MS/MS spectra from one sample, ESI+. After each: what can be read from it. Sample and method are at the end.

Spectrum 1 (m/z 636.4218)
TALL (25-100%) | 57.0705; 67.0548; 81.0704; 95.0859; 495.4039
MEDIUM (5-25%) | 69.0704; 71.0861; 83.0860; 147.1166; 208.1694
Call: Tentatively the lipid PE 27:1;O (C32H62NO9P, [M+H]+). Confidence 0.94. RT = 14.5 min.
Peak assignments: 57.0705 C4H9+; 67.0548 C5H7+; 69.0704 C5H9+; 71.0861 C5H11+; 81.0704 C6H9+; 83.0860 C6H11+; 95.0859 C7H11+; 147.1166 C11H15+; 208.1694 C13H22NO+; 495.4039 C30H55O5+

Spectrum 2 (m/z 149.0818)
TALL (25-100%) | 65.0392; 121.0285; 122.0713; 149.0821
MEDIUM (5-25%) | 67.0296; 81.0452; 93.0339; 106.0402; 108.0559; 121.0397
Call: C7H9N4+; most likely C7H8N4 as [M+H]+. No structure assigned. Confidence 0.84. RT = 15.9 min.
Peak assignments: 65.0392 C5H5+ (loss of C2H4N4); 67.0296 C3H3N2+ (loss of C4H6N2); 81.0452 C4H5N2+ (loss of C3H4N2); 106.0402 C5H4N3+ (loss of C2H5N); 108.0559 C5H6N3+ (loss of C2H3N); 122.0713 C6H8N3+ (loss of HCN); 149.0821 precursor
Structure candidates for C7H8N4 [M+H]+, most likely first: 5,7-dimethyl-[1,2,4]triazolo[1,5-a]pyrimidine, Cc1cc(C)n2ncnc2n1 10%; (4,6-Dimethylpyrimidin-2-yl)cyanamide, Cc1cc(C)nc(NC#N)n1 6%; 5,7-Dimethyl-[1,2,4]triazolo[4,3-a]pyrimidine, Cc1cc(C)n2cnnc2n1 4%; other 80%

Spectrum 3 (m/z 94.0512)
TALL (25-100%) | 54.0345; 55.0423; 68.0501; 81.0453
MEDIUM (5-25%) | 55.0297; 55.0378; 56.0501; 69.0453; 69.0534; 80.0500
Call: Small ions: 81.0453 C4H5N2+, 80.0500 C5H6N+, 56.0501 C3H6N+. RT = 20.8 min

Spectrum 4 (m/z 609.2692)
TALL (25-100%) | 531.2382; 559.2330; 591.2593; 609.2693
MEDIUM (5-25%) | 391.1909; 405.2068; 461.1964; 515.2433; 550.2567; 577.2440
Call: Precursor loses CH4O to 577.2440. Formula candidates: C34H41O10+, score 0.83; C35H37N4O6+, score 0.12. The first would be C34H40O10 as [M+H]+. Under C34H41O10+: fragment formulas: 591.2593 C34H39O9+, 577.2440 C33H37O9+, 559.2330 C33H35O8+, 531.2382 C32H35O7+, 515.2433 C32H35O6+, 461.1964 C28H29O6+, 405.2068 C26H29O4+, 391.1909 C25H27O4+. RT = 18.1 min

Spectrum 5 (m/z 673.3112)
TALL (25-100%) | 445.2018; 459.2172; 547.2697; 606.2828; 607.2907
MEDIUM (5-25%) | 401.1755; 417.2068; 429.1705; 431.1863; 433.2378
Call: Formula candidates: C39H49N2O4S2+, score 0.40. RT = 20.2 min

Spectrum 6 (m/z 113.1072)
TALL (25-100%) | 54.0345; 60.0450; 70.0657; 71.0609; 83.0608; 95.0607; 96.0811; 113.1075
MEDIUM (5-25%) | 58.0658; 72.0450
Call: C6H13N2+; most likely C6H12N2 as [M+H]+. No structure assigned. Confidence 0.83. RT = 15.7 min.
Peak assignments: 54.0345 C3H4N+ (loss of C3H9N); 58.0658 C3H8N+ (loss of C3H5N); 70.0657 C4H8N+ (loss of C2H5N); 71.0609 C3H7N2+ (loss of C3H6); 83.0608 C4H7N2+ (loss of C2H6); 96.0811 C6H10N+ (loss of NH3); 113.1075 precursor
Structure candidates for C6H14N2O [M+H-H2O]+, most likely first: N-acetylputrescine, CC(=O)NCCCCN 14%; other 86%

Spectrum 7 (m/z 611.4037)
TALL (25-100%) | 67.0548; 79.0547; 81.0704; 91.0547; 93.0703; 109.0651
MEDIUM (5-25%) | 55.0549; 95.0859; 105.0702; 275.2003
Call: Small ions: 109.0651 C7H9O+, 105.0702 C8H9+, 95.0859 C7H11+, 93.0703 C7H9+, 91.0547 C7H7+, 81.0704 C6H9+, 79.0547 C6H7+, 67.0548 C5H7+, 55.0549 C4H7+. Formula candidates: C36H55N2O6+, score 0.33. RT = 15.4 min

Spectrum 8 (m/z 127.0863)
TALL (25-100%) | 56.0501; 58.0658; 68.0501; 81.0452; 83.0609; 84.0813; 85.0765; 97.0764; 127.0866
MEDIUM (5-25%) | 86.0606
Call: C6H11N2O+; most likely C6H10N2O as [M+H]+. No structure assigned. Confidence 0.82. RT = 18.3 min.
Peak assignments: 56.0501 C3H6N+ (loss of C3H5NO); 58.0658 C3H8N+ (loss of C3H3NO); 68.0501 C4H6N+ (loss of C2H5NO); 81.0452 C4H5N2+ (loss of C2H6O); 83.0609 C4H7N2+ (loss of C2H4O); 84.0813 C5H10N+ (loss of HNCO); 85.0765 C4H9N2+ (loss of C2H2O); 86.0606 C4H8NO+ (loss of C2H3N); 97.0764 C5H9N2+ (loss of CH2O); 127.0866 precursor

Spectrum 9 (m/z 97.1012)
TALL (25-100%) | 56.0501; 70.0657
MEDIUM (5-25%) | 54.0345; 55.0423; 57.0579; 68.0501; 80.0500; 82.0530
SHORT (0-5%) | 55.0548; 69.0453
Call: No confident match or formula. RT = 17.5 min

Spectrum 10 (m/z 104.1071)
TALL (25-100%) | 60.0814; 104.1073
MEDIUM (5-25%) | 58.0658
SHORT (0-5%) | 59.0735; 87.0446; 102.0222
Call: [M]+ of C5H14NO, probably Choline, C[N+](C)(C)CCO. Confidence 0.90. RT = 14.7 min.
Peak assignments: 58.0658 C3H8N+ dimethyliminium; 60.0814 C3H10N+ protonated trimethylamine; 104.1073 precursor
Structure candidates for C5H14NO [M]+, most likely first: Choline, C[N+](C)(C)CCO 90%; other 10%

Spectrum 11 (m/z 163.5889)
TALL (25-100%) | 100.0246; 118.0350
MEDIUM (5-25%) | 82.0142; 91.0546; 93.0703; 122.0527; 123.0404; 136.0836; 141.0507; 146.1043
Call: No annotation. RT = 14.1 min

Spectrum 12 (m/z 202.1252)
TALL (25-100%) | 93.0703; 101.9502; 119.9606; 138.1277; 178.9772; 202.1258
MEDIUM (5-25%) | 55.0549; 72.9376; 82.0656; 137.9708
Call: Ion formula C10H20NOS+; adduct and structure open. RT = 24.2 min

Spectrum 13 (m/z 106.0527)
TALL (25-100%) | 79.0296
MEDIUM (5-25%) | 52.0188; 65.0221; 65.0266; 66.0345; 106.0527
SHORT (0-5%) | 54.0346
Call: Small ions: 79.0296 C4H3N2+, 66.0345 C4H4N+, 52.0188 C3H2N+. RT = 20.0 min

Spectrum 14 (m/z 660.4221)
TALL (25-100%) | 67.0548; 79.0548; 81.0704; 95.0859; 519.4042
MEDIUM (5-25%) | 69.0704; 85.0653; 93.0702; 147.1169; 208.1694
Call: Tentative composition C34H63NO9P+. RT = 12.9 min.
Peak assignments: 67.0548 C5H7+; 69.0704 C5H9+; 79.0548 C6H7+; 81.0704 C6H9+; 85.0653 C5H9O+; 93.0702 C7H9+; 95.0859 C7H11+; 147.1169 C11H15+; 208.1694 C13H22NO+; 519.4042 C32H55O5+

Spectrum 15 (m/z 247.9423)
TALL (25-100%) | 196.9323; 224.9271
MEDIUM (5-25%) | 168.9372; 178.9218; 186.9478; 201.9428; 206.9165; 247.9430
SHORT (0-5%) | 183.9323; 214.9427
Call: Likely inorganic or metal-containing ion. Confidence 0.80. RT = 22.6 min

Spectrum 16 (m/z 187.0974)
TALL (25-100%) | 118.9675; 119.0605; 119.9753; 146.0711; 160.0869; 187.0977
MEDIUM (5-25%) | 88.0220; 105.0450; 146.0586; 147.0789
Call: Ion formula C10H11N4+; adduct and structure open. Confidence 0.93. RT = 19.7 min.
Peak assignments: 105.0450 C6H5N2+ (loss of C4H6N2); 119.0605 C7H7N2+ (loss of C3H4N2); 146.0586 C7H6N4+•; 146.0711 C8H8N3+ (loss of C2H3N); 147.0789 C8H9N3+•; 160.0869 C9H10N3+ (loss of HCN); 187.0977 precursor

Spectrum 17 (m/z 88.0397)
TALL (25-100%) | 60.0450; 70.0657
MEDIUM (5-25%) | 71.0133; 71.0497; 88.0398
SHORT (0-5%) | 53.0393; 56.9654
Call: C3H6NO2+; most likely C3H5NO2 as [M+H]+. No structure assigned. RT = 24.0 min

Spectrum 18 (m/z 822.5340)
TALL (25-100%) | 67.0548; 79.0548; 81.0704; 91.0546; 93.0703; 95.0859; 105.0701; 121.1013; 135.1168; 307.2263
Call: Tentative composition C45H76NO12+. Confidence 0.68. RT = 17.1 min.
Peak assignments: 67.0548 C5H7+; 79.0548 C6H7+; 81.0704 C6H9+; 91.0546 C7H7+; 93.0703 C7H9+; 95.0859 C7H11+; 105.0701 C8H9+; 121.1013 C9H13+; 135.1168 C10H15+; 307.2263 C19H31O3+

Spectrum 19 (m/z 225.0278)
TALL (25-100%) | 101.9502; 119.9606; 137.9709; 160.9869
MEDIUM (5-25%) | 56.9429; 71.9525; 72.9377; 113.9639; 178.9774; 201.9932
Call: Likely inorganic or metal-containing ion. Confidence 0.80. RT = 22.9 min

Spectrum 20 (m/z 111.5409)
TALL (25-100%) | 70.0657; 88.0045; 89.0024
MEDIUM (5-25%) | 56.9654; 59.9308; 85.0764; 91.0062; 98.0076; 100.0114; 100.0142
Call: Unknown. RT = 13.7 min

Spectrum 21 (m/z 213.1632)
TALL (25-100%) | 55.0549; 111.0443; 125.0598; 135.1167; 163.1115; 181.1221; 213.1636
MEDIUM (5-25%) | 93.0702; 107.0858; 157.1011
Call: Tentative composition C16H21+. The call may need more than this one scan. Confidence 0.84. RT = 14.3 min.
Peak assignments: 55.0549 C4H7+; 93.0702 C7H9+; 107.0858 C8H11+; 135.1167 C10H15+ (loss of C6H6); 157.1011 C12H13+ (loss of C4H8); 213.1636 precursor

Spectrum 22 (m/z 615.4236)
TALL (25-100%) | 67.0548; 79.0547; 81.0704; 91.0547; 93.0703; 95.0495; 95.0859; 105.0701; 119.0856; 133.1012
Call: Formula candidates: C37H59O7+, score 0.79. The first would be C37H58O7 as [M+H]+. Under C37H59O7+: fragments: 133.1012 C10H13+, 119.0856 C9H11+, 105.0701 C8H9+, 95.0859 C7H11+, 95.0495 C6H7O+, 93.0703 C7H9+, 91.0547 C7H7+, 81.0704 C6H9+, 79.0547 C6H7+, 67.0548 C5H7+. RT = 17.5 min

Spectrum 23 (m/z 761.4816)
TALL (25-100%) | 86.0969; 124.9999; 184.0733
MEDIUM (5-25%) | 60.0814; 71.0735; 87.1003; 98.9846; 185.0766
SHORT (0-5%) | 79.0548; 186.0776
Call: Small ions: 86.0969 C5H12N+, 60.0814 C3H10N+. RT = 14.9 min

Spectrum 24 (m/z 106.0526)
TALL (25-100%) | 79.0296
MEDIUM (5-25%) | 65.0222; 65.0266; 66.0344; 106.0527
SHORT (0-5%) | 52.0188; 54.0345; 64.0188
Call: Small ions: 79.0296 C4H3N2+, 66.0344 C4H4N+. RT = 21.2 min

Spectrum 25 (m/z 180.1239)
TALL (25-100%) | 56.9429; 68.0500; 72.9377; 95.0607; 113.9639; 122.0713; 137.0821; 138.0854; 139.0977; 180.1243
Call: Tentative composition C8H14N5+. Confidence 0.81. RT = 21.9 min.
Peak assignments: 68.0500 C4H6N+; 95.0607 C5H7N2+ (loss of C3H7N3); 122.0713 C6H8N3+ (loss of C2H6N2); 137.0821 C6H9N4+ (loss of C2H5N); 139.0977 C6H11N4+ (loss of C2H3N); 180.1243 precursor

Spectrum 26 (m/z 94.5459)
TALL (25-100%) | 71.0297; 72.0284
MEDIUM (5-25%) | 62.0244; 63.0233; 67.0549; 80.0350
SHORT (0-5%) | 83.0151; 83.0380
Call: No confident match or formula. RT = 24.4 min

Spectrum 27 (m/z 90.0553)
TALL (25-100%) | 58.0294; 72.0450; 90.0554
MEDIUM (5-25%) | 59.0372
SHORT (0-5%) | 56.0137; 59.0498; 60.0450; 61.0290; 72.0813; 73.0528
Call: C3H8NO2+; most likely C3H7NO2 as [M+H]+. No structure assigned. Confidence 0.88. RT = 20.6 min.
Peak assignments: 56.0137 C2H2NO+ (loss of CH6O); 58.0294 C2H4NO+ (loss of CH4O); 60.0450 C2H6NO+ (loss of CH2O); 61.0290 C2H5O2+ (loss of CH3N); 72.0450 C3H6NO+ (loss of H2O); 90.0554 precursor
Structure candidates for C3H7NO2 [M+H]+, most likely first: Alanine, CC(N)C(=O)O 22%; methoxyacetamide, COCC(N)=O 3%; 2-aminocyclopropane-1,1-diol, NC1CC1(O)O 3%; other 72%

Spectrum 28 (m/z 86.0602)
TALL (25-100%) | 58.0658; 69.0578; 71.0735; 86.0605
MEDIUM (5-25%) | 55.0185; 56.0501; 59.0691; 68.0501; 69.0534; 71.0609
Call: C4H8NO+; most likely C4H7NO as [M+H]+. No structure assigned. Confidence 0.84. RT = 16.5 min.
Peak assignments: 55.0185 C3H3O+ (loss of CH5N); 56.0501 C3H6N+ (loss of CH2O); 58.0658 C3H8N+ (loss of CO); 68.0501 C4H6N+ (loss of H2O); 86.0605 precursor
Structure candidates for C4H7NO [M+H]+, most likely first: Methacrylamide, C=C(C)C(N)=O 15%; other 85%

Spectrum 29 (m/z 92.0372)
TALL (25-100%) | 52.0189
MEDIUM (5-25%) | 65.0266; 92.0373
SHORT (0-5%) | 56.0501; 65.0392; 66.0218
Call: Precursor loses HCN to 65.0266. Small ions: 52.0189 C3H2N+. RT = 22.0 min

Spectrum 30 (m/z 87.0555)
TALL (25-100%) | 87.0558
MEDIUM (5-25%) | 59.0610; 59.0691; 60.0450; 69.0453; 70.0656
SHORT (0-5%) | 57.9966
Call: Precursor loses H2O to 69.0453, HCN to 60.0450, CO to 59.0610. Small ions: 69.0453 C3H5N2+, 60.0450 C2H6NO+, 59.0610 C2H7N2+. RT = 22.5 min

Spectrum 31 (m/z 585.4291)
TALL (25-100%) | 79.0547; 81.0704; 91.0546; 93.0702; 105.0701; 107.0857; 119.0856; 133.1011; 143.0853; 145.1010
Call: [M+H]+ of C40H56O3; probably Antheraxanthin, CC(C=CC=C(C)C=CC1=C(C)CC(O)CC1(C)C)=CC=CC=C(C)C=CC=C(C)C=CC12OC1(C)CC(O)CC2(C)C or a near isomer. Class: Prenol lipids. Confidence 0.79. RT = 15.7 min.
Peak assignments: 79.0547 C6H7+; 81.0704 C6H9+; 91.0546 C7H7+; 93.0702 C7H9+; 105.0701 C8H9+; 107.0857 C8H11+; 119.0856 C9H11+; 133.1011 C10H13+; 143.0853 C11H11+; 145.1010 C11H13+
Structure candidates for C40H56O3 [M+H]+, most likely first: Antheraxanthin, CC(C=CC=C(C)C=CC1=C(C)CC(O)CC1(C)C)=CC=CC=C(C)C=CC=C(C)C=CC12OC1(C)CC(O)CC2(C)C 50%; Flavoxanthin, CC(C=CC=C(C)C=CC1C(C)=CC(O)CC1(C)C)=CC=CC=C(C)C=CC=C(C)C1C=C2C(C)(C)CC(O)CC2(C)O1 14%; CC(C=CC=C(C)C=CC1C(C)=CC(O)CC1(C)C)=CC=CC=C(C)C=CC=C(C)C=CC1(O)C(C)=CC(O)CC1(C)C 7%; other 29%

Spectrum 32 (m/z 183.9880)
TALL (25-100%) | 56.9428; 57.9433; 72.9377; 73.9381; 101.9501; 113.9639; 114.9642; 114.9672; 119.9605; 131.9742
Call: Likely inorganic or metal-containing ion. Confidence 0.65. RT = 23.6 min

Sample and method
Species: Arabidopsis thaliana
Mass spectrometer: Q Exactive
Preparation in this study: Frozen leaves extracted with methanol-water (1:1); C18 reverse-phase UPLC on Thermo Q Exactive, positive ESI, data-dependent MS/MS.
Treatment: wounding
Time: 6 h after wounding
Method: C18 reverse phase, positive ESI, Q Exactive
Genotype: sulfotransferase 2a mutant
Extract: methanol-water (1:1)
Setting: far-red enriched light
Material: leaves
Project: Athaliana WT mutant 0-6h positive mode
Repository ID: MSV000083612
